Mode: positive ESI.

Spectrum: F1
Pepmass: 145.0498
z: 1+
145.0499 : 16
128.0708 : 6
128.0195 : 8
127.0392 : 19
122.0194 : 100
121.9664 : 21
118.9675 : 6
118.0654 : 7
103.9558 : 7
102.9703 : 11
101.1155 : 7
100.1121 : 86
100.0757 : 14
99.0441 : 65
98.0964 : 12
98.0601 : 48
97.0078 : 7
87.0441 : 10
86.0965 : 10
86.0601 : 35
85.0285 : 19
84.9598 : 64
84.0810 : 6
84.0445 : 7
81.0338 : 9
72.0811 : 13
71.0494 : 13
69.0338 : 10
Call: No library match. No formula scored well. Precursor loses H2O to 127.0392, CH2O2 to 99.0441, C2H4O2 to 85.0285, C2H2O3 to 71.0494. Small ions: 127.0392 C6H7O3+, 99.0441 C5H7O2+, 87.0441 C4H7O2+, 85.0285 C4H5O2+, 84.0445 C4H6NO+, 81.0338 C5H5O+, 71.0494 C4H7O+, 69.0338 C4H5O+. It comes off at 25 s.

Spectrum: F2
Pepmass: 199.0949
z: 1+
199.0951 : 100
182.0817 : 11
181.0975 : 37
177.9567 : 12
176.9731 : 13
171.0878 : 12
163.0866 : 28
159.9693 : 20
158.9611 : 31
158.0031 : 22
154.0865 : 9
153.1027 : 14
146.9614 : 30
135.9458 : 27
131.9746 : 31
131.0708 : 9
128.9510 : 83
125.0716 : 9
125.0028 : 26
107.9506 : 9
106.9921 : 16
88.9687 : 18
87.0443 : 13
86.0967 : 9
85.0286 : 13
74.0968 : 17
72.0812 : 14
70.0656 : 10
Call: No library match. No formula scored well. Small ions: 171.0878 C6H11N4O2+, 154.0865 C8H12NO2+, 153.1027 C8H13N2O+, 131.0708 C6H11O3+, 87.0443 C4H7O2+, 85.0286 C4H5O2+, 70.0656 C4H8N+. It comes off at 27 s.

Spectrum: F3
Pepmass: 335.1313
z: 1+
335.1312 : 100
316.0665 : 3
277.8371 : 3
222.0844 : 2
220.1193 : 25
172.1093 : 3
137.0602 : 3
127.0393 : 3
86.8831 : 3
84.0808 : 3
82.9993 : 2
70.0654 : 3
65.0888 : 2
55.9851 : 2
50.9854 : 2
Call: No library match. No formula scored well. Small ions: 137.0602 C8H9O2+, 127.0393 C6H7O3+, 84.0808 C5H10N+, 70.0654 C4H8N+. It comes off at 24 s.

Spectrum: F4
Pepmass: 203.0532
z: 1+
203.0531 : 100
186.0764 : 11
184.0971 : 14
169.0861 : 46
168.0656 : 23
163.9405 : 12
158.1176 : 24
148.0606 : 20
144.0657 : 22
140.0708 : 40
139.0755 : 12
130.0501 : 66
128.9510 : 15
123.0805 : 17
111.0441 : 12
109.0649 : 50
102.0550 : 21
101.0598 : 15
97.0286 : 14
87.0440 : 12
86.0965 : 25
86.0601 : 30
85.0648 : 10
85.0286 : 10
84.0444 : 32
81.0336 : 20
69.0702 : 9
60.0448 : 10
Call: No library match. No formula scored well. Small ions: 130.0501 C5H8NO3+, 111.0441 C6H7O2+, 101.0598 C5H9O2+, 97.0286 C5H5O2+, 87.0440 C4H7O2+, 85.0648 C5H9O+, 85.0286 C4H5O2+, 84.0444 C4H6NO+, 81.0336 C5H5O+, 60.0448 C2H6NO+. It comes off at 28 s.

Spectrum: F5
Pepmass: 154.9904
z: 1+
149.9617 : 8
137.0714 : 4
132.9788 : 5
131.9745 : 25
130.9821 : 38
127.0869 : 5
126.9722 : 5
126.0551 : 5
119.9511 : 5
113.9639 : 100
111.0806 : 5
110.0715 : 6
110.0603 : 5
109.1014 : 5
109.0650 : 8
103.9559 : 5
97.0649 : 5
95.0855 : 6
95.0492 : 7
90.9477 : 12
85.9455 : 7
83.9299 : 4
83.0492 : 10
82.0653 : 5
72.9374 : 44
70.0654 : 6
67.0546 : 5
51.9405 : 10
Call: Likely inorganic or metal-containing ion. Estimated probability 0.80. It comes off at 28 s.

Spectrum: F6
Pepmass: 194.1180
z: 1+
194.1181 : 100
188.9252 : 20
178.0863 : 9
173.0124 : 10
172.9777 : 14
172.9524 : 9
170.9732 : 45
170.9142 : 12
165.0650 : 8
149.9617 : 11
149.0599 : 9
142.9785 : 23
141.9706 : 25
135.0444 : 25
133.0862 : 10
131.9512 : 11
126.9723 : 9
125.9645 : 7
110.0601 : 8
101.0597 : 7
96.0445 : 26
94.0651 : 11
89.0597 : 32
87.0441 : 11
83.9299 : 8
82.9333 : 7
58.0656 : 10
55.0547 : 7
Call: Ion formula probably C11H16NO2+. It comes off at 28 s.

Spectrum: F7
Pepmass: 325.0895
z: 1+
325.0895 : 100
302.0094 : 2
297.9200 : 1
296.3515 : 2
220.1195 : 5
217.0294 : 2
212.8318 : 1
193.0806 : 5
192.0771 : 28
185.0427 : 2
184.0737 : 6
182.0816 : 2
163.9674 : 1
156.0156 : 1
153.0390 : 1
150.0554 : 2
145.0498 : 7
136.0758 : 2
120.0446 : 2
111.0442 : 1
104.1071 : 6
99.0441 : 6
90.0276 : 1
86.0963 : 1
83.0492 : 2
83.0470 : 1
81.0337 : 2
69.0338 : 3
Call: Ion formula probably C13H18NaO8+. This scan alone may not settle the call. It comes off at 29 s.

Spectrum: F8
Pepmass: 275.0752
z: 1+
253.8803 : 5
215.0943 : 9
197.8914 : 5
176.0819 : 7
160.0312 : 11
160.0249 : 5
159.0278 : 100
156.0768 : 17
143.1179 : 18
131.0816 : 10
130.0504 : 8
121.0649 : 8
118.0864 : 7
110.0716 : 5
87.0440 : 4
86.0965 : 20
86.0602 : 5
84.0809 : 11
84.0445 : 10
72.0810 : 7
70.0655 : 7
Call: [M+Na]+ of C10H12N4O4; a weak lead is Deoxyinosine, O=c1[nH]cnc2c1ncn2C1CC(O)C(CO)O1 or something close to it. Class: Purine nucleosides. Estimated probability 0.56. It comes off at 25 s.
Assigned peaks: 70.0655 C4H8N+; 72.0810 C4H10N+; 84.0445 C4H6NO+ loss of C6H6N3NaO3; 84.0809 C5H10N+ loss of C5H2N3NaO4; 86.0602 C4H8NO+ loss of C6H4N3NaO3; 87.0440 C4H7O2+ loss of C6H5N4NaO2; 110.0716 C5H8N3+ loss of C5H4NNaO4; 121.0649 C8H9O+ loss of C2H3N4NaO3; 130.0504 C5H8NO3+ loss of C5H4N3NaO; 156.0768 C6H10N3O2+ loss of C4H2NNaO2; 159.0278 C5H4N4NaO+ loss of C5H8O3; 176.0819 C9H10N3O+ loss of CH2NNaO3
Ranked candidates for C10H12N4O4 [M+Na]+: 0.40 Deoxyinosine, O=c1[nH]cnc2c1ncn2C1CC(O)C(CO)O1; 0.60 other

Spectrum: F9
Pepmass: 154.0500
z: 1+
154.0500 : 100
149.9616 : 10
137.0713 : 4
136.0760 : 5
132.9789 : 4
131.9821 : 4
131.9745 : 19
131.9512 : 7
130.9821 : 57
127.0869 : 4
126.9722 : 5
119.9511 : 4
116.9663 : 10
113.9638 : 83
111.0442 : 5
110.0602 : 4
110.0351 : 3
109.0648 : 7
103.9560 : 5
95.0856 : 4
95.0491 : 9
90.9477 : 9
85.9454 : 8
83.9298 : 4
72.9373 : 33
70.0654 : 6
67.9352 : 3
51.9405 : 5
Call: Ion formula probably C7H8NO3+. Some main peaks are unassigned, so the spectrum may be mixed. It comes off at 27 s.

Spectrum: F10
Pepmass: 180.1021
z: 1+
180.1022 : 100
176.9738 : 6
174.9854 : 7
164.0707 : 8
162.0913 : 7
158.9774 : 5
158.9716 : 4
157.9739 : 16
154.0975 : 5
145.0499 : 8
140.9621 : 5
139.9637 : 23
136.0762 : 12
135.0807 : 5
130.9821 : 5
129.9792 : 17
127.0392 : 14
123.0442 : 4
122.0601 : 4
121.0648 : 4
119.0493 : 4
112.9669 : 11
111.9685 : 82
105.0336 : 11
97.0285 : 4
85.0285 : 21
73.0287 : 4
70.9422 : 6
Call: The ion is C10H14NO2+. This scan alone may not settle the call. Some main peaks are unassigned, so the spectrum may be mixed. It comes off at 29 s.

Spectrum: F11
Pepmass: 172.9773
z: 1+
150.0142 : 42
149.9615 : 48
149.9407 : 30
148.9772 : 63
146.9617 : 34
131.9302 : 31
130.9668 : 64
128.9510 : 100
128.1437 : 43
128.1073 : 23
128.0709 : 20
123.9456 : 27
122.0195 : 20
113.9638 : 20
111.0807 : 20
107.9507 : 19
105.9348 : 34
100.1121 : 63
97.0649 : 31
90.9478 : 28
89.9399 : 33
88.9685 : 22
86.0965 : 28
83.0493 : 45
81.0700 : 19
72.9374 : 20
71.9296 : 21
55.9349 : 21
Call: Likely inorganic or metal-containing ion. Estimated probability 0.80. It comes off at 29 s.

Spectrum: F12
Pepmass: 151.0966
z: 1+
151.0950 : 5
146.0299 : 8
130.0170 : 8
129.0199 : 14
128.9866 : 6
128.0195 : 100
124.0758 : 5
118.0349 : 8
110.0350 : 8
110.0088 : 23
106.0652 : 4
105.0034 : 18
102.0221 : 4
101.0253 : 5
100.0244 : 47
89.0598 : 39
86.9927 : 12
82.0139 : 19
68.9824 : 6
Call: The ion is C6H15O4+. Some main peaks are unassigned, so the spectrum may be mixed. It comes off at 25 s.

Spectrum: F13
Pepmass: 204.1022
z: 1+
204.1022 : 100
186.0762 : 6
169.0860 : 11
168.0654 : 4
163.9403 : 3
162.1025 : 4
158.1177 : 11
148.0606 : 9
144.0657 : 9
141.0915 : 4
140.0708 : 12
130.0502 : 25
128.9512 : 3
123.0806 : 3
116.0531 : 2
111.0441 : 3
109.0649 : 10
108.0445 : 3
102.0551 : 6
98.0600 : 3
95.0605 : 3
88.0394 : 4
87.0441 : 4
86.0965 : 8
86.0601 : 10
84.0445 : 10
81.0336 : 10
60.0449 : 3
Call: Ion formula probably C12H14NO2+. This scan alone may not settle the call. It comes off at 26 s.

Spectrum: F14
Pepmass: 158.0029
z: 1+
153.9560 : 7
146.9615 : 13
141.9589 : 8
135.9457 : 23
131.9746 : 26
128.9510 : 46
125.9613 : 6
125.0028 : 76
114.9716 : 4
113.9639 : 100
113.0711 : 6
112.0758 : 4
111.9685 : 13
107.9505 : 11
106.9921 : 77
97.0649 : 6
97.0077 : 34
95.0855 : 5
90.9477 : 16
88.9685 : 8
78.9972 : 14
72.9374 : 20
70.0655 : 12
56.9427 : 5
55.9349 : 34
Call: Likely inorganic or metal-containing ion. Estimated probability 0.80. It comes off at 26 s.

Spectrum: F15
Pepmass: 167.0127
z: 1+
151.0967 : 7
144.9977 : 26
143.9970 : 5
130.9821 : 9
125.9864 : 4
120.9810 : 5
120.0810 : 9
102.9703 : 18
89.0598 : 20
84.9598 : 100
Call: Likely inorganic or metal-containing ion. Estimated probability 0.80. It comes off at 25 s.

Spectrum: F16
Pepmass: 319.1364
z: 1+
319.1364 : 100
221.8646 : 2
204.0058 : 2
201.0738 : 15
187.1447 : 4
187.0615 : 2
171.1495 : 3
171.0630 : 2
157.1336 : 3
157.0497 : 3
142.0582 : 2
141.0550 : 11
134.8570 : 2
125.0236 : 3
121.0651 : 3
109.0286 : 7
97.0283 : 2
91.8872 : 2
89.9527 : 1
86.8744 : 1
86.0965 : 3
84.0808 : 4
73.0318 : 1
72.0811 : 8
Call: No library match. No formula scored well. Small ions: 171.1495 C9H19N2O+, 157.1336 C8H17N2O+, 141.0550 C7H9O3+, 125.0236 C6H5O3+, 121.0651 C8H9O+, 109.0286 C6H5O2+, 97.0283 C5H5O2+, 86.0965 C5H12N+, 84.0808 C5H10N+, 72.0811 C4H10N+. It comes off at 26 s.

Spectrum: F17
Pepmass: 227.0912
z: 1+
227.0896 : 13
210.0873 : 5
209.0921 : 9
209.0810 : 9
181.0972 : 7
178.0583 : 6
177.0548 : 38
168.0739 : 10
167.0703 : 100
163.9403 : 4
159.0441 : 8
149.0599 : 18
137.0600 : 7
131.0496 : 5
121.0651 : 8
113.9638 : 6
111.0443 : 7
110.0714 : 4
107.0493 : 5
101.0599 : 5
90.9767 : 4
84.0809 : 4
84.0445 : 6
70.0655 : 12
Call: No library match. No formula scored well. Precursor loses C2H4O2 to 167.0703. Small ions: 137.0600 C8H9O2+, 121.0651 C8H9O+, 111.0443 C6H7O2+, 107.0493 C7H7O+, 84.0445 C4H6NO+, 70.0655 C4H8N+. It comes off at 27 s.

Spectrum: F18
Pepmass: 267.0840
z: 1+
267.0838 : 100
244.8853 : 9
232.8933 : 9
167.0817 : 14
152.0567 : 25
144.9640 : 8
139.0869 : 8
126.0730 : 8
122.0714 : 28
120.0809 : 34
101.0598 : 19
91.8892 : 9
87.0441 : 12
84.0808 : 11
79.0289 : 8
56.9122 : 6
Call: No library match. Ranked ion formulas (unconfirmed): C9H11N6O4+, score 0.25. Small ions: 122.0714 C6H8N3+, 120.0809 C8H10N+, 101.0598 C5H9O2+, 87.0441 C4H7O2+, 84.0808 C5H10N+, 79.0289 C4H3N2+. It comes off at 27 s.

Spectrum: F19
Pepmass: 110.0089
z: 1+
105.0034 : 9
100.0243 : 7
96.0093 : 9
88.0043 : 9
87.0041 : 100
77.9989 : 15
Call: Probably not a sample metabolite as such: magnesium adduct ion, MgC3H4NO2+. Estimated probability 0.94. It comes off at 28 s.
